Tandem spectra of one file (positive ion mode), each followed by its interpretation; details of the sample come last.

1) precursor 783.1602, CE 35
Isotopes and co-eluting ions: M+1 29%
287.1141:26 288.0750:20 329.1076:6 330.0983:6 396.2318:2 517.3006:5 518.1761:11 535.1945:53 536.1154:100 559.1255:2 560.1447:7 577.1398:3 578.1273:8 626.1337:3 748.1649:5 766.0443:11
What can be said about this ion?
Likely formula C33H34O22 ([M+H]+, ion C33H35O22+). A better scan would help confirm this. (p = 0.71). Eluted at 40.7 min.
Peak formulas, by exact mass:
  536.1154 C24H24O14+•
  518.1761 C26H30O11+•
  329.1076 C11H21O11+
Chance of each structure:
  O=C(O)CC(=O)OCC1OC(Oc2cc(O)c3c(=O)cc(-c4ccc(O)c(OC5OC(COC(=O)CC(=O)O)C(O)C(O)C5O)c4)oc3c2)C(O)C(O)C1O as [M+H]+ (in silico): 0.06
  O=C(O)CC(=O)OCC1OC(Oc2cc3c(OC4OC(COC(=O)CC(=O)O)C(O)C(O)C4O)cc(O)cc3[o+]c2-c2ccc(O)c(O)c2)C(O)C(O)C1O as [M]+: 0.05
  other: 0.89

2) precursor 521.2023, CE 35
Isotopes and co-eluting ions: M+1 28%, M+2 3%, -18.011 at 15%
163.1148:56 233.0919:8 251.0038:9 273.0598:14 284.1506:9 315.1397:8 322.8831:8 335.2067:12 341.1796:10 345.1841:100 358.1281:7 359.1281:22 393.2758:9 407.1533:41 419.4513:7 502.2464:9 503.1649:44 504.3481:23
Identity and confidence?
No confident match or formula. Eluted at 40.5 min.

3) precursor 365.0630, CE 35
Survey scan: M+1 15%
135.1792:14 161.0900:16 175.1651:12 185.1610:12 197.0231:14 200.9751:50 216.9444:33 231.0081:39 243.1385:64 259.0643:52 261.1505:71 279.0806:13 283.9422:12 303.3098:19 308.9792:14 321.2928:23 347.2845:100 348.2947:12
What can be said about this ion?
Tentative composition C18H14NaO7+. Some main peaks are unassigned, so the spectrum may be mixed. Eluted at 42.5 min.

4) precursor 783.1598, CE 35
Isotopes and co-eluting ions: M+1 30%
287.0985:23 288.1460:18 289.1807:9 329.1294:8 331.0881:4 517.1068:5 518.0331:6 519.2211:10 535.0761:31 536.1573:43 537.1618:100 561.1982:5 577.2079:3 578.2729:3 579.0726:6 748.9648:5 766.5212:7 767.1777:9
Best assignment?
Likely formula C33H34O22 ([M+H]+, ion C33H35O22+). A better scan would help confirm this. (p = 0.71). Eluted at 40.7 min.
Peak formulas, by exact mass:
  537.1618 C25H29O13+
  535.0761 C16H23O20+
  289.1807 C18H25O3+
  287.0985 C9H19O10+
Chance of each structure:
  O=C(O)CC(=O)OCC1OC(Oc2cc(O)c3c(=O)cc(-c4ccc(O)c(OC5OC(COC(=O)CC(=O)O)C(O)C(O)C5O)c4)oc3c2)C(O)C(O)C1O as [M+H]+ (in silico): 0.06
  O=C(O)CC(=O)OCC1OC(Oc2cc3c(OC4OC(COC(=O)CC(=O)O)C(O)C(O)C4O)cc(O)cc3[o+]c2-c2ccc(O)c(O)c2)C(O)C(O)C1O as [M]+: 0.05
  other: 0.89

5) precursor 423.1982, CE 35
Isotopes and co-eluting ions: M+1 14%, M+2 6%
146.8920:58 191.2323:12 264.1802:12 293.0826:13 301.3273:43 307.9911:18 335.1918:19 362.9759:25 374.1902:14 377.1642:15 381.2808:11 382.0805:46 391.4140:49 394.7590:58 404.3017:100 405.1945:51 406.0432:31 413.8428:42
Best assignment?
Ion formula C17H36KO9+; adduct and structure open. Another ion of the same compound would help confirm this. Some main peaks are unassigned, so the spectrum may be mixed. Eluted at 42.7 min.

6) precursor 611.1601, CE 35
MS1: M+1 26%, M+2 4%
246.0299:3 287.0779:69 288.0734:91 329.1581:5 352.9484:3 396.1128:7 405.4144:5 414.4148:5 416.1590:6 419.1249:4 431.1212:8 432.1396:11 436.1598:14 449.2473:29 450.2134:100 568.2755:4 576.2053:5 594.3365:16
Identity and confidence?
Tentative composition C27H31O16+. A better scan would help confirm this. Some main peaks are unassigned, so the spectrum may be mixed. Eluted at 41.9 min.

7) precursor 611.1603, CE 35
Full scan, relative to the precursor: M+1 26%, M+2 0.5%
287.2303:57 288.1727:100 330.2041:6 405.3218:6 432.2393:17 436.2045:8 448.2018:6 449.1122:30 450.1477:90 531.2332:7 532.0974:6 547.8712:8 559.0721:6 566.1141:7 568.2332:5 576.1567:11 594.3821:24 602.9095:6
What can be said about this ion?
Tentative composition C27H31O16+. A better scan would help confirm this. Eluted at 41.9 min.

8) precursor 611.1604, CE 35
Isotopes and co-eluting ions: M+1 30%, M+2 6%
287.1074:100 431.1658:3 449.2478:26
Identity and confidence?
Ion formula C27H31O16+; adduct and structure open. A better scan would help confirm this. (p = 0.98). Eluted at 41.9 min.
Peak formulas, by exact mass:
  287.1074 C20H15O2+
Chance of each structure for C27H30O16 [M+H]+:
  Cyanidin-3,5-di-O-glucoside, [O-]c1cc(-c2[o+]c3cc(O)cc(OC4OC(CO)C(O)C(O)C4O)c3cc2OC2OC(CO)C(O)C(O)C2O)ccc1O: 0.24
  Cyanidin-3-O-sophoroside, [O-]c1cc(-c2[o+]c3cc(O)cc(O)c3cc2OC2OC(CO)C(O)C(O)C2OC2OC(CO)C(O)C(O)C2O)ccc1O: 0.05
  Luteolin-7,3'-di-O-glucoside, O=c1cc(-c2ccc(O)c(OC3OC(CO)C(O)C(O)C3O)c2)oc2cc(OC3OC(CO)C(O)C(O)C3O)cc(O)c12: 0.03
  other: 0.68

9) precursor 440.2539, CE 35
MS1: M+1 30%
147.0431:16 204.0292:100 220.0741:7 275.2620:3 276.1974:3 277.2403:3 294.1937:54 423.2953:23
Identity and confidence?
Ranked ion formulas (unconfirmed): C25H34N3O4+ (score 0.81, explains 74%). Top candidate: [M+H]+ of C25H33N3O4. Eluted at 40.6 min.

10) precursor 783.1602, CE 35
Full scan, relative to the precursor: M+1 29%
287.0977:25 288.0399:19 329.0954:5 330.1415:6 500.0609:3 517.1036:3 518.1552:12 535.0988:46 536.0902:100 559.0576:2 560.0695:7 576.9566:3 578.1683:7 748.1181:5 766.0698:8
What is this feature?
Tentative composition C33H35O22+. A better scan would help confirm this. Eluted at 40.7 min.

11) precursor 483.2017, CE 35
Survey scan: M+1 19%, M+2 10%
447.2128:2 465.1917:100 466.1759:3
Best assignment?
Mass differences fit H2O to 465.1917. Ranked ion formulas (unconfirmed): C28H27N4O4+ (score 0.68, explains 57%). Top candidate: [M+H]+ of C28H26N4O4. Eluted at 41.8 min.

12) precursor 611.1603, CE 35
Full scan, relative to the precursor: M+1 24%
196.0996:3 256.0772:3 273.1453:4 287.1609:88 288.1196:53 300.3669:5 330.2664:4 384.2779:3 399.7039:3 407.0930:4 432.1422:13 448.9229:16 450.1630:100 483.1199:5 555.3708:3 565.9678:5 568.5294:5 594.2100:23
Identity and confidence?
Tentative composition C27H31O16+. A better scan would help confirm this. Eluted at 42.0 min.

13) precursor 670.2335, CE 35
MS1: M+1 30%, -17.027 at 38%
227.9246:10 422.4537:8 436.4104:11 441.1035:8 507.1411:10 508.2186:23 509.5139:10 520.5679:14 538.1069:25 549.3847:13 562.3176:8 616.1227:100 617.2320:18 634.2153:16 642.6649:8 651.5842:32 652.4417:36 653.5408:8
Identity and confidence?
Tentative composition C30H40NO16+. Some main peaks are unassigned, so the spectrum may be mixed. Eluted at 42.4 min.

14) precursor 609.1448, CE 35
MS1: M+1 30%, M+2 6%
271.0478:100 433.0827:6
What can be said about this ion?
Tentative composition C27H29O16+. A better scan would help confirm this. Some main peaks are unassigned, so the spectrum may be mixed. Eluted at 42.6 min.

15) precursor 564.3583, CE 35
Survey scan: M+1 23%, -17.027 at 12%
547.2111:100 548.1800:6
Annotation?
Ion formula C24H54NO13+; adduct and structure open. A better scan would help confirm this. Some main peaks are unassigned, so the spectrum may be mixed. Eluted at 42.2 min.

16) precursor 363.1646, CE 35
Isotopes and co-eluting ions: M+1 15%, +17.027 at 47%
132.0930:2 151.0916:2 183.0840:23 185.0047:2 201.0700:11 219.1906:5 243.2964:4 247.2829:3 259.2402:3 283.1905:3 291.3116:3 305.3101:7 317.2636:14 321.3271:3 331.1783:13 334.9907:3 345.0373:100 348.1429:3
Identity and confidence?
Tentative composition C16H27O9+. A better scan would help confirm this. Some main peaks are unassigned, so the spectrum may be mixed. Eluted at 40.7 min.

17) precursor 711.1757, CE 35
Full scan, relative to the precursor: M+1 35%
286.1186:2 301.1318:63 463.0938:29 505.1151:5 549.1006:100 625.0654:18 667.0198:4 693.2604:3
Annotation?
Ranked ion formulas (unconfirmed): C25H36N4O18P+ (score 0.13, explains 90%). Eluted at 42.4 min.

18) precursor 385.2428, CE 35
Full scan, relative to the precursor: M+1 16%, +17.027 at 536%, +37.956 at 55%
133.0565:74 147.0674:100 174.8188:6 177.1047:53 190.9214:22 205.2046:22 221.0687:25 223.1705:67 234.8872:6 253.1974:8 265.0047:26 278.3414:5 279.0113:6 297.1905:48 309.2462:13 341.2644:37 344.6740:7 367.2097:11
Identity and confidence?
Ion formula C17H37O9+; adduct and structure open. Another ion of the same compound would help confirm this. Some main peaks are unassigned, so the spectrum may be mixed. Eluted at 42.6 min.

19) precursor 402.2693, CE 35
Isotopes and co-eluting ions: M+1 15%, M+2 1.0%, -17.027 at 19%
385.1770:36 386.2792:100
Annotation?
Ion formula C17H40NO9+; adduct and structure open. A better scan would help confirm this. Some main peaks are unassigned, so the spectrum may be mixed. Eluted at 42.6 min.

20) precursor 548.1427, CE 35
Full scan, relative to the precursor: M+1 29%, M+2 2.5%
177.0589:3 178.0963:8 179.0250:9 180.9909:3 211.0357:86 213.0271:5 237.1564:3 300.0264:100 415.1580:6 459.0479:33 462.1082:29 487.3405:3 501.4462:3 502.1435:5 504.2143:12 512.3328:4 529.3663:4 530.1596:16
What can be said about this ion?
Not annotated. Eluted at 42.0 min.

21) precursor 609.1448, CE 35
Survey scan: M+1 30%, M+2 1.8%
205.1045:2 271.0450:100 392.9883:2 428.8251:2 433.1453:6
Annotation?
Tentative composition C27H29O16+. A better scan would help confirm this. (p = 0.74). Eluted at 42.5 min.
Peak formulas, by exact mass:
  271.0450 C11H11O8+

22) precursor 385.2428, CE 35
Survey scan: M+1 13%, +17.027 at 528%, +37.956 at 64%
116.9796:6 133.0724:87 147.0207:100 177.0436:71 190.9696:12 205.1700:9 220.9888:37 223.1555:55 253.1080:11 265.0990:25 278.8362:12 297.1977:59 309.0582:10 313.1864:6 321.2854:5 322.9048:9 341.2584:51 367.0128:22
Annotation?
Ion formula C17H37O9+; adduct and structure open. Another ion of the same compound would help confirm this. Some main peaks are unassigned, so the spectrum may be mixed. Eluted at 42.6 min.

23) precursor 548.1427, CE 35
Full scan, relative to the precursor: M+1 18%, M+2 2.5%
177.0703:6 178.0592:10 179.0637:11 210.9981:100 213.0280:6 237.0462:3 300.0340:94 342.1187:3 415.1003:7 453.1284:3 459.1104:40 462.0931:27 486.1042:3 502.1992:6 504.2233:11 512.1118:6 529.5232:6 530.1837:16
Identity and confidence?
Not annotated. Eluted at 42.0 min.

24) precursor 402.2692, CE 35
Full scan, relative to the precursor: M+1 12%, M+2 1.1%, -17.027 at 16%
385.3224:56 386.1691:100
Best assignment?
Ion formula C17H40NO9+; adduct and structure open. A better scan would help confirm this. Some main peaks are unassigned, so the spectrum may be mixed. Eluted at 42.7 min.

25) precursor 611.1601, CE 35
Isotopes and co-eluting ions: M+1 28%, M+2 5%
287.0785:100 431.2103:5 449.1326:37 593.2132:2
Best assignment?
Tentative composition C27H31O16+. A better scan would help confirm this. Eluted at 41.9 min.

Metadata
Listed for the study as a whole: Petroselinum crispum, blank sample
MS platform: LTQ-FT (Thermo Fisher Scientific)
This injection: tissue: shoot; cultivar: Paramount; treatment: greenhouse grown; organism: Petroselinum crispum
Project: LC-MS analysis of parsley
Repository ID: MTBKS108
